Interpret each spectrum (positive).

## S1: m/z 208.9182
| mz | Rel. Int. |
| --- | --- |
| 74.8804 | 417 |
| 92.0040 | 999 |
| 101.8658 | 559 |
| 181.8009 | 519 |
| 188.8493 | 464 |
Reads as inorganic or metal-containing ion. RT 1578 s. CE 53.

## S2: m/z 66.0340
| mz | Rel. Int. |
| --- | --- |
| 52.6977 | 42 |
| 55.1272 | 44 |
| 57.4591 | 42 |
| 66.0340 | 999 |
Ion formula probably C4H4N+. This ion alone may not settle the call. RT 1850 s. CE 53.

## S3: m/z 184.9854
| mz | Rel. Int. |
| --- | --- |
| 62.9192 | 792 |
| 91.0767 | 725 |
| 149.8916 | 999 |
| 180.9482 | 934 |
Reads as inorganic or metal-containing ion. RT 1593 s. CE 53.

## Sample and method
Species: Mus musculus
MS platform: Thermo Q Exactive Orbitrap
Material: duodenum intestinal content
Treatment: intracerebroventricular leptin
Time: 4 h after injection
Dose: 3 µg per mouse
Sample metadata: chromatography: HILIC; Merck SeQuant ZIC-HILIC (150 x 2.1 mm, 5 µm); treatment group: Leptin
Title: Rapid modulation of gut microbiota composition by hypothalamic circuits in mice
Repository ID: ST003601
